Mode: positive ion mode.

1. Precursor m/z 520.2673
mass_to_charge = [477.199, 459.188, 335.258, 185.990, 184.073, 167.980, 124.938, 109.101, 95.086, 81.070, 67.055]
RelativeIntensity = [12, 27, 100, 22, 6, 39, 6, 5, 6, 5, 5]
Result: Composition C24H43NO9P+; not identified further. It comes off at 16.4 min.

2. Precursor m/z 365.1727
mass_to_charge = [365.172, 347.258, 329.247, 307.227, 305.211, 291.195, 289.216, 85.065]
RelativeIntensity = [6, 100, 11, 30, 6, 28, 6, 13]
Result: Composition C18H30KO5+; not identified further. This ion alone may not settle the call. Much of the strong signal is not assigned to this ion. It comes off at 16.4 min.

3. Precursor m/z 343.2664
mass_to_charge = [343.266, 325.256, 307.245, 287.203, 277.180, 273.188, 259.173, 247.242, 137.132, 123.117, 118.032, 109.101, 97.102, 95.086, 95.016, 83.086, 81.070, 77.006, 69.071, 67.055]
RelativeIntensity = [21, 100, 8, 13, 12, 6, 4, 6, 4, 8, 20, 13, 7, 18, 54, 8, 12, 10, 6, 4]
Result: Likely formula C20H38O2S ([M+H]+, ion C20H39O2S+). (p = 0.74). It comes off at 16.5 min.
Peak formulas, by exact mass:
m/z 67.055 C5H7+
m/z 69.071 C5H9+
m/z 77.006 C2H5OS+
m/z 81.070 C6H9+
m/z 83.086 C6H11+
m/z 95.016 C2H7O2S+
m/z 95.086 C7H11+
m/z 97.102 C7H13+
m/z 109.101 C8H13+
m/z 123.117 C9H15+
m/z 137.132 C10H17+
m/z 247.242 C18H31+ (C2H8O2S lost)
m/z 259.173 C14H27O2S+ (C6H12 lost)
m/z 273.188 C15H29O2S+ (C5H10 lost)
m/z 287.203 C16H31O2S+ (C4H8 lost)
m/z 307.245 C20H35S+ (2 H2O lost)
m/z 325.256 C20H37OS+ (H2O lost)
m/z 343.266 precursor
Candidates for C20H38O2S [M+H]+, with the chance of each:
CCCCCC=CCC=CCCCCCCCCS(=O)CCO (in silico), p=0.18
something else, p=0.82

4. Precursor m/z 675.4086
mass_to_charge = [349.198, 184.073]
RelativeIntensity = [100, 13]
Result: Tentative composition C36H60NaO10+. (p = 0.74). It comes off at 16.5 min.
Peak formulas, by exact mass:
m/z 184.073 C9H12O4+•
m/z 349.198 C18H30NaO5+

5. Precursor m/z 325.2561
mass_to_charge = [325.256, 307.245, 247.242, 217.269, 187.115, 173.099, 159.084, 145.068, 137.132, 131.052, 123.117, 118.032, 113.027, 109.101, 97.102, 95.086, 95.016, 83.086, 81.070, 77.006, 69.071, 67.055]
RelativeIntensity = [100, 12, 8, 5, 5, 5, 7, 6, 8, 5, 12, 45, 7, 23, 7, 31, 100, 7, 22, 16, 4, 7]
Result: Tentative composition C20H37OS+. This ion alone may not settle the call. It comes off at 16.5 min.

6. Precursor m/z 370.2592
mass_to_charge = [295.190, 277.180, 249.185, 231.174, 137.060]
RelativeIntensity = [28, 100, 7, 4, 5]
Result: Tentative composition C20H36NO5+. (p = 0.84). It comes off at 16.5 min.
Peak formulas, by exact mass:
m/z 137.060 C8H9O2+
m/z 249.185 C16H25O2+
m/z 277.180 C17H25O3+ (C3H11NO2 lost)
m/z 295.190 C17H27O4+ (C3H9NO lost)

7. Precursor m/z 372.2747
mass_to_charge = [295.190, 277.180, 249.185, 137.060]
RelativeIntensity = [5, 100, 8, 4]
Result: Tentative composition C20H38NO5+. A better scan would help confirm this. (p = 0.74). It comes off at 16.5 min.
Peak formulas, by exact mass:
m/z 137.060 C8H9O2+
m/z 277.180 C17H25O3+ (C3H13NO2 lost)
m/z 295.190 C17H27O4+ (C3H11NO lost)

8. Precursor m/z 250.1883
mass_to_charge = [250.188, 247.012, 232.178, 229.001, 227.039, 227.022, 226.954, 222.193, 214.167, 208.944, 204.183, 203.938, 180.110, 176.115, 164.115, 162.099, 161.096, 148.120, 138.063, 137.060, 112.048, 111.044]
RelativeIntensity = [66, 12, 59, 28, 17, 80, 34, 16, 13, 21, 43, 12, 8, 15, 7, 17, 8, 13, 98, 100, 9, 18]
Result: Precursor loses H2O to 232.178, CO to 222.193, 2 H2O to 214.167, CH2O2 to 204.183. No confident formula. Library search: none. It comes off at 16.5 min.

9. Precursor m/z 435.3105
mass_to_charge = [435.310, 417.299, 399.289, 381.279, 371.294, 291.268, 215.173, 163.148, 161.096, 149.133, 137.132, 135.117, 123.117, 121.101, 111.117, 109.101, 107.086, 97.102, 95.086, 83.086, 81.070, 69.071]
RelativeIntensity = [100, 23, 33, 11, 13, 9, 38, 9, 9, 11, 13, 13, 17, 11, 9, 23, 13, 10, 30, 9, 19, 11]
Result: Tentative composition C26H43O5+. (p = 0.68). It comes off at 16.6 min.
Peak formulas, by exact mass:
m/z 69.071 C5H9+
m/z 81.070 C6H9+
m/z 83.086 C6H11+
m/z 95.086 C7H11+
m/z 97.102 C7H13+
m/z 107.086 C8H11+
m/z 109.101 C8H13+
m/z 111.117 C8H15+
m/z 121.101 C9H13+
m/z 123.117 C9H15+
m/z 135.117 C10H15+
m/z 137.132 C10H17+
m/z 149.133 C11H17+
m/z 161.096 C11H13O+
m/z 163.148 C12H19+
m/z 291.268 C20H35O+
m/z 371.294 C25H39O2+ (CH2O2 + H2O lost)
m/z 381.279 C26H37O2+ (3 H2O lost)
m/z 399.289 C26H39O3+ (2 H2O lost)
m/z 417.299 C26H41O4+ (H2O lost)
m/z 435.310 precursor

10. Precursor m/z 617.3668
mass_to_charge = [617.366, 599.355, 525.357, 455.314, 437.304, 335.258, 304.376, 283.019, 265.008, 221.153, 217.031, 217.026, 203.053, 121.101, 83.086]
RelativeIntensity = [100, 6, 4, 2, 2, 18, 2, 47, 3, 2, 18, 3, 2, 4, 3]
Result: Tentative composition C33H54NaO9+. It comes off at 16.6 min.

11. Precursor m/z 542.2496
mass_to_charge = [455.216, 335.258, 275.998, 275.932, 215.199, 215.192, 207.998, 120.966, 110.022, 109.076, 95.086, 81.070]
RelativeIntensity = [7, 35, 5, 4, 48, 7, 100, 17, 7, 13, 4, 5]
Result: Tentative composition C24H42NNaO9P+. Class: Glycerophospholipids. (p = 0.83). It comes off at 16.6 min.
Peak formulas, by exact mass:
m/z 81.070 C6H9+
m/z 95.086 C7H11+
m/z 110.022 C3H5NNaO2+
m/z 207.998 C3H8NNaO6P+
m/z 455.216 C21H37NaO7P+ (C3H5NO2 lost)

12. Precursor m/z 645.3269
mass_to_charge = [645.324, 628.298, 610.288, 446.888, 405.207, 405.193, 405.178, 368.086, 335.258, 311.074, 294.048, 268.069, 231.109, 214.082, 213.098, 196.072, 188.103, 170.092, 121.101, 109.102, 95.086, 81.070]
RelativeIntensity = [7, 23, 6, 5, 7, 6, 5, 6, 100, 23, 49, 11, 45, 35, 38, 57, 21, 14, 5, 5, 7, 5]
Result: Precursor loses NH3 to 628.298. Fragments with one fitting formula: 170.092 C7H12N3O2+, 121.101 C9H13+, 109.102 C8H13+, 95.086 C7H11+, 81.070 C6H9+. Tentative formulas, best first: C34H46N4NaO7+ (score 0.19, explains 97%); C29H50N4O10P+ (score 0.12, explains 97%). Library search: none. It comes off at 16.7 min.

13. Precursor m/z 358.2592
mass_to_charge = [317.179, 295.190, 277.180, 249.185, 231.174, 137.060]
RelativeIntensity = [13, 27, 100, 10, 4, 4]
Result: Tentatively COC(=O)CCCCCCCCCCC1(OC)OC(=O)C(C)=C1C or a related isomer (C19H32O5, [M+NH4]+). (p = 0.58). It comes off at 16.7 min.
Peak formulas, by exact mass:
m/z 137.060 C8H9O2+
m/z 231.174 C16H23O+
m/z 249.185 C16H25O2+
m/z 277.180 C17H25O3+ (C2H11NO2 lost)
m/z 295.190 C17H27O4+ (C2H9NO lost)
Candidates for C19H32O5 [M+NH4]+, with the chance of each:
COC(=O)CCCCCCCCCCC1(OC)OC(=O)C(C)=C1C, p=0.58
COC1(OC)CC(=O)C(CCCCCCCCCCO)=C(C)C1=O, p=0.04
something else, p=0.38

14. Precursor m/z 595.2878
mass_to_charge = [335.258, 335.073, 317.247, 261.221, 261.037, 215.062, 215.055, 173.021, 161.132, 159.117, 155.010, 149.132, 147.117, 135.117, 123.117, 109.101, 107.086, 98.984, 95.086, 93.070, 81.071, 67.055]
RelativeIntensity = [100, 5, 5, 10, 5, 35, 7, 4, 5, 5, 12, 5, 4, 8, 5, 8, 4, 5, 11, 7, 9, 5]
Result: Likely the lipid LPI 18:3 (C27H47O12P, [M+H]+). This ion alone may not settle the call. (p = 0.75). It comes off at 16.7 min.
Peak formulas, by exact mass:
m/z 67.055 C5H7+
m/z 81.071 C6H9+
m/z 93.070 C7H9+
m/z 95.086 C7H11+
m/z 98.984 H4O4P+
m/z 107.086 C8H11+
m/z 109.101 C8H13+
m/z 123.117 C9H15+
m/z 135.117 C10H15+
m/z 147.117 C11H15+
m/z 149.132 C11H17+
m/z 155.010 C3H8O5P+
m/z 159.117 C12H15+
m/z 161.132 C12H17+
m/z 173.021 C3H10O6P+
m/z 215.055 C9H11O6+
m/z 261.037 C6H14O9P+
m/z 261.221 C18H29O+
m/z 317.247 C21H33O2+
m/z 335.073 C9H20O11P+
m/z 335.258 C21H35O3+

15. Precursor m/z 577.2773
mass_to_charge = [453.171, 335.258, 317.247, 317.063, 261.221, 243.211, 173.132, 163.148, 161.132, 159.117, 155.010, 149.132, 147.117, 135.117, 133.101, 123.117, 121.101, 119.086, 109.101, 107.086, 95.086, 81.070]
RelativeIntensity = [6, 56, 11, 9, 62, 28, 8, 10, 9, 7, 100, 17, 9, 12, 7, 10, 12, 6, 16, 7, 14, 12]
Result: Tentative composition C27H46O11P+. (p = 0.78). It comes off at 16.7 min.
Peak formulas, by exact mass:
m/z 81.070 C6H9+
m/z 95.086 C7H11+
m/z 107.086 C8H11+
m/z 109.101 C8H13+
m/z 119.086 C9H11+
m/z 121.101 C9H13+
m/z 123.117 C9H15+
m/z 133.101 C10H13+
m/z 135.117 C10H15+
m/z 147.117 C11H15+
m/z 149.132 C11H17+
m/z 155.010 C3H8O5P+
m/z 159.117 C12H15+
m/z 161.132 C12H17+
m/z 163.148 C12H19+
m/z 173.132 C13H17+
m/z 243.211 C18H27+
m/z 261.221 C18H29O+
m/z 317.063 C9H18O10P+
m/z 317.247 C21H33O2+
m/z 335.258 C21H35O3+

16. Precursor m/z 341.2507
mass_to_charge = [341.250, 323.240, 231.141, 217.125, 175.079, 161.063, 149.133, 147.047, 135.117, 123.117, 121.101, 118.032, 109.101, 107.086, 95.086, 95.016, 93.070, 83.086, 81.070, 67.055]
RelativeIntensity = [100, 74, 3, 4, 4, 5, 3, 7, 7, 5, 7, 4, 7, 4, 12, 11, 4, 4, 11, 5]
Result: Precursor loses H2O to 323.240. Fragments with one fitting formula: 135.117 C10H15+, 123.117 C9H15+, 121.101 C9H13+, 109.101 C8H13+, 107.086 C8H11+, 95.086 C7H11+, 93.070 C7H9+, 81.070 C6H9+, 67.055 C5H7+. Tentative formulas, best first: C20H37O2S+ (score 0.31, explains 96%). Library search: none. It comes off at 16.7 min.

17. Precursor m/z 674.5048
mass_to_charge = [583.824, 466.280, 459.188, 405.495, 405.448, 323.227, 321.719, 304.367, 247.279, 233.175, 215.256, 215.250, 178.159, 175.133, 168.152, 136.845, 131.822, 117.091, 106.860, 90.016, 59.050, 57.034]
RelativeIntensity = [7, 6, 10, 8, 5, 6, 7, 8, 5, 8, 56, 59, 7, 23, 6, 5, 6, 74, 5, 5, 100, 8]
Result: [M+NH4]+ of C33H68O12, probably PPG (11), CC(O)COC(C)COC(C)COC(C)COC(C)COC(C)COC(C)COC(C)COC(C)COC(C)COC(C)CO. (p = 0.77). It comes off at 16.7 min.
Peak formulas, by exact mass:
m/z 57.034 C3H5O+
m/z 59.050 C3H7O+
m/z 117.091 C6H13O2+
m/z 175.133 C9H19O3+
m/z 178.159 C12H20N+
m/z 233.175 C12H25O4+
Candidates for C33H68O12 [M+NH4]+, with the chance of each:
PPG (11), CC(O)COC(C)COC(C)COC(C)COC(C)COC(C)COC(C)COC(C)COC(C)COC(C)COC(C)CO, p=0.77
something else, p=0.23

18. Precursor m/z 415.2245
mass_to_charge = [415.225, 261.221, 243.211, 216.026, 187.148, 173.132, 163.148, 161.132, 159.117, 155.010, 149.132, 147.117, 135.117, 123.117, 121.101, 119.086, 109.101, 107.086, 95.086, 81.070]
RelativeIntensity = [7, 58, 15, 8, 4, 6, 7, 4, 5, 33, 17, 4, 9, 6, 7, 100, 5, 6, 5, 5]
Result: Tentative formulas, best first: C21H36O6P+ (score 0.80, explains 96%); C26H32NaO3+ (score 0.11, explains 96%). Assuming C21H36O6P+: main product ions: 261.221 C18H29O+, 243.211 C18H27+, 187.148 C14H19+, 173.132 C13H17+, 163.148 C12H19+, 161.132 C12H17+, 159.117 C12H15+, 155.010 C3H8O5P+, 149.132 C11H17+, 147.117 C11H15+, 135.117 C10H15+, 123.117 C9H15+, 121.101 C9H13+, 119.086 C9H11+, 109.101 C8H13+, 107.086 C8H11+, 95.086 C7H11+, 81.070 C6H9+. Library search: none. It comes off at 16.8 min.

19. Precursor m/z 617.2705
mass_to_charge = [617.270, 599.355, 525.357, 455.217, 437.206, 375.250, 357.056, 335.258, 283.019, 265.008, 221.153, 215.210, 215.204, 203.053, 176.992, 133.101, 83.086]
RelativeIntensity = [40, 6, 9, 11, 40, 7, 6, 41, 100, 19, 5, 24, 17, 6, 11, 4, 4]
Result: Likely the lipid LPI 18:3 (C27H47O12P, [M+Na]+). (p = 0.78). It comes off at 16.8 min.
Peak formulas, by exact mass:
m/z 83.086 C6H11+
m/z 133.101 C10H13+
m/z 176.992 C3H7NaO5P+
m/z 203.053 C6H12NaO6+
m/z 221.153 C14H21O2+
m/z 265.008 C6H11NaO8P+
m/z 283.019 C6H13NaO9P+
m/z 357.056 C9H19NaO11P+
m/z 375.250 C21H36NaO4+
m/z 437.206 C21H35NaO6P+
m/z 455.217 C21H37NaO7P+
m/z 617.270 precursor

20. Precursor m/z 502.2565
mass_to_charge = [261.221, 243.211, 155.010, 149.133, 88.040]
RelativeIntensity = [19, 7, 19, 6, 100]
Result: A weak lead: LPS 18:3, C24H42NO9P, [M+H-H2O]+. This ion alone may not settle the call. (p = 0.55). It comes off at 16.9 min.
Peak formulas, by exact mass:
m/z 88.040 C3H6NO2+
m/z 149.133 C11H17+
m/z 155.010 C3H8O5P+
m/z 243.211 C18H27+
m/z 261.221 C18H29O+

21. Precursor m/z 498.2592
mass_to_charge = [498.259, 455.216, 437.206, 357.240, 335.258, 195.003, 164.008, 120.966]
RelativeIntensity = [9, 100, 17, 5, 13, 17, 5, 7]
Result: A weak lead: LPE 18:3, C23H42NO7P, [M+Na]+. (p = 0.63). It comes off at 16.9 min.
Peak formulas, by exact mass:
m/z 164.008 C2H8NNaO4P+
m/z 195.003 C3H9NaO6P+
m/z 357.240 C21H34NaO3+
m/z 437.206 C21H35NaO6P+ (C2H7NO lost)
m/z 455.216 C21H37NaO7P+ (C2H5N lost)
m/z 498.259 precursor

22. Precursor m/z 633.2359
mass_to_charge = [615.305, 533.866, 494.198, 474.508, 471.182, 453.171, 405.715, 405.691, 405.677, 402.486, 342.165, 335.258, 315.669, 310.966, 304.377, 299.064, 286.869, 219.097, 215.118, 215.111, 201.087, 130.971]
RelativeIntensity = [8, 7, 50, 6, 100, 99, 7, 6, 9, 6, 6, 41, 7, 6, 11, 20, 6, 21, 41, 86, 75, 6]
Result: Precursor loses C6H10O5 to 471.182, C6H12O6 to 453.171. No confident formula. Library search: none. It comes off at 16.9 min.

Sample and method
Sample origin: Euploea core
Acquired on: Q Exactive
Study design: Untargeted metabolomics of a gut segment (midgut, MG1) from the butterfly Euploea core.
Study: Euploeacore ECMG1gutsegment untargeted mzxml
